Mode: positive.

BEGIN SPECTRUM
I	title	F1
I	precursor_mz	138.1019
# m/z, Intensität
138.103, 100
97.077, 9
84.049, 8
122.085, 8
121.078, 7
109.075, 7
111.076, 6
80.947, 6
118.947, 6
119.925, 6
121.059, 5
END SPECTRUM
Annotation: Ion formula C7H12N3+; adduct and structure open. This scan alone may not settle the call. Elutes at 9.1 min.

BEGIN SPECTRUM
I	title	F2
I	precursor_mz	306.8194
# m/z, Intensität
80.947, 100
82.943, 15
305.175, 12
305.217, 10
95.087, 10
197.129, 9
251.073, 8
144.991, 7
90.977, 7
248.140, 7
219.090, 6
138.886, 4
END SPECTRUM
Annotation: Likely inorganic or metal-containing ion. (p = 0.80). Elutes at 9.2 min.

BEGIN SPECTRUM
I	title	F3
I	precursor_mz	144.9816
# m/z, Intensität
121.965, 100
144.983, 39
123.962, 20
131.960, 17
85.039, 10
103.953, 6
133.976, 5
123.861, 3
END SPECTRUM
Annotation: Likely inorganic or metal-containing ion. (p = 0.80). Elutes at 9.2 min.

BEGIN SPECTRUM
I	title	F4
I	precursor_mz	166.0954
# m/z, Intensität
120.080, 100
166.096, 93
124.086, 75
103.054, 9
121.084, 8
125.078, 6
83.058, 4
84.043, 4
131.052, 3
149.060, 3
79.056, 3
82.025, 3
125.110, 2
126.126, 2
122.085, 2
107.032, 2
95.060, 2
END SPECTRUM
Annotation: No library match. No formula scored well. By mass alone: 124.086 C6H10N3+, 120.080 C8H10N+. Elutes at 9.3 min.

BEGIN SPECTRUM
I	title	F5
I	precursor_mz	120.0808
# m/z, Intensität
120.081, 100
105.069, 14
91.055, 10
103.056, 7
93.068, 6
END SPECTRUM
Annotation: Tentative composition C8H10N+. This scan alone may not settle the call. Elutes at 9.3 min.

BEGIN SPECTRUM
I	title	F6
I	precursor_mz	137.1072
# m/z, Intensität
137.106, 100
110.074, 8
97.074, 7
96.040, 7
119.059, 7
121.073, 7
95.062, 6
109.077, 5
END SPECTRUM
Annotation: Tentative composition C8H13N2+. This scan alone may not settle the call. Elutes at 9.4 min.

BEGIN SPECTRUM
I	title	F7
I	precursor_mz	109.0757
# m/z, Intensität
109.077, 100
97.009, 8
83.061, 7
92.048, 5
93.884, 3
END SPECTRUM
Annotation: Ion formula C6H9N2+; adduct and structure open. This scan alone may not settle the call. Elutes at 9.5 min.

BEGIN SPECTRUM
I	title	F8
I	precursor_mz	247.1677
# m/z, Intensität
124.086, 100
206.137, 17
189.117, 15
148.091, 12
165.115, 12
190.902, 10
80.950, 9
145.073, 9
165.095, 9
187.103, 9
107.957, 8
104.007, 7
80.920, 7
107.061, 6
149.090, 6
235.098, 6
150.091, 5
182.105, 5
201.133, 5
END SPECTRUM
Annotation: Tentative composition C12H19N6+. This scan alone may not settle the call. Elutes at 9.5 min.

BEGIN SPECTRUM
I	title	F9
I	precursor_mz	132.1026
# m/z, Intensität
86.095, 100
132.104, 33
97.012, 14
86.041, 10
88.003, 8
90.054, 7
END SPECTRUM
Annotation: Ion formula C6H14NO2+; adduct and structure open. This scan alone may not settle the call. Elutes at 9.6 min.

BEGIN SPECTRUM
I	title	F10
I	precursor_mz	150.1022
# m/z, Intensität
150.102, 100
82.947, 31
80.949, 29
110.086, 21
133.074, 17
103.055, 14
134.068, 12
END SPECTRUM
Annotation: Tentative composition C8H12N3+. This scan alone may not settle the call. Elutes at 10.0 min.

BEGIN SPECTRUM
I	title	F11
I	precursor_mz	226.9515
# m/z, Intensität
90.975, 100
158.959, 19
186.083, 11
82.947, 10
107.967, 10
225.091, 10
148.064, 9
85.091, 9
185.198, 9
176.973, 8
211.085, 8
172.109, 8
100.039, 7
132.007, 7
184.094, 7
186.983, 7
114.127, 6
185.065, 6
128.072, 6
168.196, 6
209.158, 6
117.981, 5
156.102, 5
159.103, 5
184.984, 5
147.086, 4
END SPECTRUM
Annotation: Reads as salt cluster ion (C3H3O6Na4+). This scan alone may not settle the call. (p = 0.95). Elutes at 10.0 min.

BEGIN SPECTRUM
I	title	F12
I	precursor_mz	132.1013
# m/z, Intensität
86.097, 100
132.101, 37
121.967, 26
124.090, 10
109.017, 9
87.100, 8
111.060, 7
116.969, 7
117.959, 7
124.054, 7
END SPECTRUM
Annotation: [M+H]+ of C6H13NO2; a weak lead is Leucine, CC(C)CC(N)C(=O)O or something close to it. This scan alone may not settle the call. (p = 0.50). Elutes at 10.0 min.
Candidates for C6H13NO2 [M+H]+, with the chance of each: Leucine, CC(C)CC(N)C(=O)O (0.50) | Isoleucine, CCC(C)C(N)C(=O)O (0.04) | not listed (0.46)
Peak assignments: 132.101 = C6H14NO2+ (precursor) | 86.097 = C5H12N+

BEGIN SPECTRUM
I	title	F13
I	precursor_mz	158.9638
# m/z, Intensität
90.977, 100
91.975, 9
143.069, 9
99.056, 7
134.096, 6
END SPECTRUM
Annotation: Reads as salt cluster ion (C2H2O4Na3+). This scan alone may not settle the call. (p = 0.94). Elutes at 10.0 min.

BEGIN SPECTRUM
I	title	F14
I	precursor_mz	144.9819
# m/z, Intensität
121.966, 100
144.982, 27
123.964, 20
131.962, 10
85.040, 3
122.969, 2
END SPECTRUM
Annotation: Likely inorganic or metal-containing ion. (p = 0.80). Elutes at 10.0 min.

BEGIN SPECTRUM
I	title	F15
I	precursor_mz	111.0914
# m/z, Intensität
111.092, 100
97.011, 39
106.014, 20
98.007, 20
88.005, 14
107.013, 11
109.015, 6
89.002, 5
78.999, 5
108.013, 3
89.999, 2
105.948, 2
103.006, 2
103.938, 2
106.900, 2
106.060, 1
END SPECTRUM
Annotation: Tentative composition C6H11N2+. This scan alone may not settle the call. Elutes at 10.0 min.

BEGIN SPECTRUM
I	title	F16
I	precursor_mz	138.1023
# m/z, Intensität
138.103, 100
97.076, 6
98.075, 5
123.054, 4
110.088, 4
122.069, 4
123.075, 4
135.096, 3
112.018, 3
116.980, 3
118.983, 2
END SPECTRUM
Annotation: Ion formula C7H12N3+; adduct and structure open. This scan alone may not settle the call. Elutes at 10.0 min.

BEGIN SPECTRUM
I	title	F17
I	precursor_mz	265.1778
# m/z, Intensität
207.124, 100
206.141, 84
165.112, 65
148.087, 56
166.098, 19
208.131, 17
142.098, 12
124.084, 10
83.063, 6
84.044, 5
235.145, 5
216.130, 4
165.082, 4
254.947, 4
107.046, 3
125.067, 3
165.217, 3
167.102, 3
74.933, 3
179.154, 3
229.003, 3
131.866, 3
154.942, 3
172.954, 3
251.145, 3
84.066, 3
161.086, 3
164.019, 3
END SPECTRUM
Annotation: Tentative composition C12H21N6O+. Another ion of the same compound would help confirm this. (p = 0.63). Elutes at 10.0 min.
Peak assignments: 208.131 = C10H16N4O+• | 207.124 = C10H15N4O+ | 206.141 = C10H16N5+ | 166.098 = C8H12N3O+ | 148.087 = C8H10N3+ | 142.098 = C6H12N3O+ | 84.044 = C4H6NO+

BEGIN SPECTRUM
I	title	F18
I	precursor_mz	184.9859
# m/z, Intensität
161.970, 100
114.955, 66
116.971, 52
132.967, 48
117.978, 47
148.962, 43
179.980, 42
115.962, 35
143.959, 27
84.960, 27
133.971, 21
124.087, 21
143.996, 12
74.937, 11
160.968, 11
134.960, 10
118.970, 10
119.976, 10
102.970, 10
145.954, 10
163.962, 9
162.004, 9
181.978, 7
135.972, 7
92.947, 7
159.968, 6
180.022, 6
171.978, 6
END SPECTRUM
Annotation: Likely inorganic or metal-containing ion. (p = 0.80). Elutes at 10.1 min.

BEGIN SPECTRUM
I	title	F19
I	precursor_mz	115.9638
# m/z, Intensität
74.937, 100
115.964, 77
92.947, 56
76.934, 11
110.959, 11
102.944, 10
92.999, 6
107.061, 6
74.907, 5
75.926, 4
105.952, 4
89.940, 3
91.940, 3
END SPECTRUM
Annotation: Likely inorganic or metal-containing ion. (p = 0.80). Elutes at 10.1 min.

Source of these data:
Source: Escherichia coli
Acquired on: maXis 4G
Study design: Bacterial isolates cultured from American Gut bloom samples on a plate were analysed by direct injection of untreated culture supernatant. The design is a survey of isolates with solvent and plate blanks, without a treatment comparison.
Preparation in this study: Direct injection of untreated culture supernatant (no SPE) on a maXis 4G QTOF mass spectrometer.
This injection: setting: American Gut bloom isolates; method: direct injection, maXis 4G; extract: untreated, no SPE; material: culture supernatant
Study: AMG Bloom Attack untreated supernatant
